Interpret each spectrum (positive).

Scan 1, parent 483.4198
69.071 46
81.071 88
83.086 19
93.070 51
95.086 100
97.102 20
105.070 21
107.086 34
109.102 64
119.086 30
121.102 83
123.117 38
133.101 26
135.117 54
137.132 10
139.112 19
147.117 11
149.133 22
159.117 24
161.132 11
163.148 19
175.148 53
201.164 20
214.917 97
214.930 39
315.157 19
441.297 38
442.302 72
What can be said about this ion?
Ion C33H55O2+, likely [M+H]+ of C33H54O2; structure open. (p = 0.82).
Peak assignments: 69.071 C5H9+; 81.071 C6H9+; 83.086 C6H11+; 93.070 C7H9+; 95.086 C7H11+; 97.102 C7H13+; 105.070 C8H9+; 107.086 C8H11+; 109.102 C8H13+; 119.086 C9H11+; 133.101 C10H13+; 137.132 C10H17+; 139.112 C9H15O+; 147.117 C11H15+; 149.133 C11H17+; 159.117 C12H15+; 163.148 C12H19+; 175.148 C13H19+

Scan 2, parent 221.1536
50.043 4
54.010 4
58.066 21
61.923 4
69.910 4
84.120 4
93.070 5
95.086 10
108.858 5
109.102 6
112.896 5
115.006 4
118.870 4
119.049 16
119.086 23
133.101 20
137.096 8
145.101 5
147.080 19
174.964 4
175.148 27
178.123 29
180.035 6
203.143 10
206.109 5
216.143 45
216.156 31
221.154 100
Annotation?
Composition C14H21O2+; not identified further.

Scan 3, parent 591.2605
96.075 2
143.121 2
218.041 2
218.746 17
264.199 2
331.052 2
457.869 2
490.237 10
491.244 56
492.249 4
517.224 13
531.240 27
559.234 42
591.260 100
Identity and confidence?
Ranked ion formulas (unconfirmed): C34H39O9+ 0.12.

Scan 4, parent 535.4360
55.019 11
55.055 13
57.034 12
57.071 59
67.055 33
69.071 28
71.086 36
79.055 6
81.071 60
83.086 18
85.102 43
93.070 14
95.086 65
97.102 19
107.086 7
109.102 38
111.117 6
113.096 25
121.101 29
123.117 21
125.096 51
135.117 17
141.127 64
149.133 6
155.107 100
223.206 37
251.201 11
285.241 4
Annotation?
By mass alone: 125.096 C8H13O+, 113.096 C7H13O+, 111.117 C8H15+, 109.102 C8H13+, 107.086 C8H11+, 97.102 C7H13+, 95.086 C7H11+, 93.070 C7H9+, 85.102 C6H13+, 83.086 C6H11+, 81.071 C6H9+, 79.055 C6H7+, 71.086 C5H11+, 69.071 C5H9+, 67.055 C5H7+, 57.071 C4H9+, 57.034 C3H5O+.

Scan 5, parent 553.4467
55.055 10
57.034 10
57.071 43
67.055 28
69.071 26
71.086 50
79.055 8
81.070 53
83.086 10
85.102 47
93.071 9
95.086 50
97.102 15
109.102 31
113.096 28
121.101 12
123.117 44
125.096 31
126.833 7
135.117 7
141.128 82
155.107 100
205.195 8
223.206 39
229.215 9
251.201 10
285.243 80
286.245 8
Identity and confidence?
Best ion formula, uncertain: C33H61O6+. (p = 0.59).
Peak assignments: 55.055 C4H7+; 57.034 C3H5O+; 57.071 C4H9+; 67.055 C5H7+; 69.071 C5H9+; 71.086 C5H11+; 79.055 C6H7+; 81.070 C6H9+; 83.086 C6H11+; 85.102 C6H13+; 93.071 C7H9+; 95.086 C7H11+; 97.102 C7H13+; 109.102 C8H13+; 113.096 C7H13O+; 125.096 C8H13O+; 141.128 C9H17O+; 155.107 C9H15O2+

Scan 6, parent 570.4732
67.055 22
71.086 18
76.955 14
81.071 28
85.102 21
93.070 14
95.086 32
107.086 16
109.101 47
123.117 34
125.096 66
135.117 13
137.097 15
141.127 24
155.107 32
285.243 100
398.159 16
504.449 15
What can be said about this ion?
By mass alone: 137.097 C9H13O+, 125.096 C8H13O+, 109.101 C8H13+, 107.086 C8H11+, 95.086 C7H11+, 93.070 C7H9+, 85.102 C6H13+, 81.071 C6H9+, 71.086 C5H11+, 67.055 C5H7+.

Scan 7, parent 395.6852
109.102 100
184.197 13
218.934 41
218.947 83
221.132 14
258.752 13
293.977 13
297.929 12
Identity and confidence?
Reads as inorganic or metal-containing ion. (p = 0.65).

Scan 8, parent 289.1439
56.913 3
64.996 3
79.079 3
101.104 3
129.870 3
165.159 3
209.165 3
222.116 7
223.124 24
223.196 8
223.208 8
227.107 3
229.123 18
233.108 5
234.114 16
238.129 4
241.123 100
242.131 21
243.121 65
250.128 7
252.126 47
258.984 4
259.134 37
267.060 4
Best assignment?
Reads as calcium adduct ion (CaC11H25N2O4+). (p = 0.53).

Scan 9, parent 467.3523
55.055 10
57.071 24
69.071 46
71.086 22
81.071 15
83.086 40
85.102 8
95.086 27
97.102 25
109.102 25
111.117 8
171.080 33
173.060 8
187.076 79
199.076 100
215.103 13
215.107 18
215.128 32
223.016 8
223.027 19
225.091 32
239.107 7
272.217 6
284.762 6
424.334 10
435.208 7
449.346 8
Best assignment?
Ion C31H47O3+, likely [M+H]+ of C31H46O3; structure open. (p = 0.80).
Peak assignments: 55.055 C4H7+; 57.071 C4H9+; 69.071 C5H9+; 71.086 C5H11+; 81.071 C6H9+; 83.086 C6H11+; 85.102 C6H13+; 95.086 C7H11+; 97.102 C7H13+; 109.102 C8H13+; 111.117 C8H15+; 171.080 C12H11O+; 173.060 C11H9O2+; 187.076 C12H11O2+; 199.076 C13H11O2+; 215.107 C14H15O2+; 225.091 C15H13O2+
Structure candidates for C31H46O3 [M+H]+, most likely first: CC1=C(CC2OC2(C)CCCC(C)CCCC(C)CCCC(C)C)C(=O)c2ccccc2C1=O, p=13%; omega-hydroxyphylloquinone, CC(=CCC1=C(C)C(=O)c2ccccc2C1=O)CCCC(C)CCCC(C)CCCC(C)CO, p=12%; CC1=C(C=CC(C)(O)CCCC(C)CCCC(C)CCCC(C)C)C(=O)c2ccccc2C1=O, p=4%; other, p=71%

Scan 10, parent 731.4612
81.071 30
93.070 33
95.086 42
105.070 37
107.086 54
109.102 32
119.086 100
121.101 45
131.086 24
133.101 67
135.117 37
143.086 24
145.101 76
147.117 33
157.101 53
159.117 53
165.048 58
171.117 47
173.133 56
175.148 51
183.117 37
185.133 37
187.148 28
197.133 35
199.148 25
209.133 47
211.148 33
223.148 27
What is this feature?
By mass alone: 131.086 C10H11+, 119.086 C9H11+, 109.102 C8H13+, 107.086 C8H11+, 105.070 C8H9+, 95.086 C7H11+, 93.070 C7H9+, 81.071 C6H9+.

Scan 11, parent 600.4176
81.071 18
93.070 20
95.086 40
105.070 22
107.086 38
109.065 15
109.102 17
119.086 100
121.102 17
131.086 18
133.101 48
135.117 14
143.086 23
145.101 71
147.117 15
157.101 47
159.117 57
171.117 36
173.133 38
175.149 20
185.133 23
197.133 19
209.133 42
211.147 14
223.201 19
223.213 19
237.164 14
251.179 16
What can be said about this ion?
By mass alone: 133.101 C10H13+, 109.102 C8H13+, 109.065 C7H9O+, 107.086 C8H11+, 105.070 C8H9+, 95.086 C7H11+, 93.070 C7H9+, 81.071 C6H9+.

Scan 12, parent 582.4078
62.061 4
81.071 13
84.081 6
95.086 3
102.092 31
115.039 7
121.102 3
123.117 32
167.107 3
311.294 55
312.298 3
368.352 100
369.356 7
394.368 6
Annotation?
By mass alone: 115.039 C5H7O3+, 102.092 C5H12NO+, 84.081 C5H10N+, 81.071 C6H9+.

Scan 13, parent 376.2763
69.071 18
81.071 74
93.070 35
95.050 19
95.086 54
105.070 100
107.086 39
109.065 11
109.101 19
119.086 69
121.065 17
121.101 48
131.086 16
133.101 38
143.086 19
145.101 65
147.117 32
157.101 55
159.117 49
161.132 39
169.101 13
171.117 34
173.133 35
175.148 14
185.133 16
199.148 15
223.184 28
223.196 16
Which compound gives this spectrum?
By mass alone: 121.065 C8H9O+, 119.086 C9H11+, 109.101 C8H13+, 109.065 C7H9O+, 107.086 C8H11+, 105.070 C8H9+, 95.086 C7H11+, 95.050 C6H7O+, 93.070 C7H9+, 81.071 C6H9+, 69.071 C5H9+.

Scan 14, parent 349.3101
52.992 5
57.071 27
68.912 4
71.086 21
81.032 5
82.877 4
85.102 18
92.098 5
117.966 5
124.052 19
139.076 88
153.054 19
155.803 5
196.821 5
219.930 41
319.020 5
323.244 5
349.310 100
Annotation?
Best ion formula, uncertain: C23H41O2+. (p = 0.82).
Peak assignments: 57.071 C4H9+; 71.086 C5H11+; 85.102 C6H13+; 124.052 C7H8O2+•; 139.076 C8H11O2+; 349.310 precursor
Structure candidates for C23H40O2 [M+H]+, most likely first: 1,3-dimethoxy-5-pentadecylbenzene, CCCCCCCCCCCCCCCc1cc(OC)cc(OC)c1, p=11%; other, p=89%

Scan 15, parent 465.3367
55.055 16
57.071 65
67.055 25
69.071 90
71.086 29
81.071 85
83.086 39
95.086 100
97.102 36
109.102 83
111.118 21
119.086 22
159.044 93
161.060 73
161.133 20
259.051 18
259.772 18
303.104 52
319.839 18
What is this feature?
By mass alone: 161.133 C12H17+, 119.086 C9H11+, 111.118 C8H15+, 109.102 C8H13+, 97.102 C7H13+, 95.086 C7H11+, 83.086 C6H11+, 81.071 C6H9+, 71.086 C5H11+, 69.071 C5H9+, 67.055 C5H7+, 57.071 C4H9+.

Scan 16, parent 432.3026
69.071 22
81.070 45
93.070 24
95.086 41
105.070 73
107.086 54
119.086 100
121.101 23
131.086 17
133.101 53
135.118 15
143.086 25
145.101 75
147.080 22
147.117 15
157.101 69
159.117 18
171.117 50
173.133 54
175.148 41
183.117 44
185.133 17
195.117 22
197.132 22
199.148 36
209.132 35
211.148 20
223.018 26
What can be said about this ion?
By mass alone: 131.086 C10H11+, 119.086 C9H11+, 107.086 C8H11+, 105.070 C8H9+, 95.086 C7H11+, 93.070 C7H9+, 81.070 C6H9+, 69.071 C5H9+.

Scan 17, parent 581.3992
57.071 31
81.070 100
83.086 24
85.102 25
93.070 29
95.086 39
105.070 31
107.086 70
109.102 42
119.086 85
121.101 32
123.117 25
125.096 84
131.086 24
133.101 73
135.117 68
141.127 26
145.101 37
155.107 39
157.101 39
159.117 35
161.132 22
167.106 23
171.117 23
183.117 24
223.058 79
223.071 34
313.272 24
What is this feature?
Best ion formula, uncertain: C40H53O3+. The call may need more than this one scan. (p = 0.73).
Peak assignments: 57.071 C4H9+; 81.070 C6H9+; 83.086 C6H11+; 85.102 C6H13+; 93.070 C7H9+; 95.086 C7H11+; 105.070 C8H9+; 107.086 C8H11+; 109.102 C8H13+; 119.086 C9H11+; 125.096 C8H13O+; 131.086 C10H11+; 133.101 C10H13+; 141.127 C9H17O+; 145.101 C11H13+; 155.107 C9H15O2+; 157.101 C12H13+; 159.117 C12H15+; 161.132 C12H17+; 183.117 C14H15+

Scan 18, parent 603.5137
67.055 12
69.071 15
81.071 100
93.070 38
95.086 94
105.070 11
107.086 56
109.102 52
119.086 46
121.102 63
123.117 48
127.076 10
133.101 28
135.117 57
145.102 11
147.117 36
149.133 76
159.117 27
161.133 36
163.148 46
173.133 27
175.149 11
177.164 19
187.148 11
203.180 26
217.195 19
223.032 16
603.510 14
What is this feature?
By mass alone: 145.102 C11H13+, 127.076 C7H11O2+, 119.086 C9H11+, 109.102 C8H13+, 107.086 C8H11+, 105.070 C8H9+, 95.086 C7H11+, 93.070 C7H9+, 81.071 C6H9+, 69.071 C5H9+, 67.055 C5H7+.

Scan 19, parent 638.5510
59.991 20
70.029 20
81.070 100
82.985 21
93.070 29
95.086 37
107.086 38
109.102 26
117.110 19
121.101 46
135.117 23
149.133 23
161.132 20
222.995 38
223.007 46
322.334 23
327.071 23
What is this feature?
Best ion formula, uncertain: C42H72NO3+. (p = 0.70).
Peak assignments: 81.070 C6H9+; 93.070 C7H9+; 95.086 C7H11+; 107.086 C8H11+; 109.102 C8H13+; 149.133 C11H17+
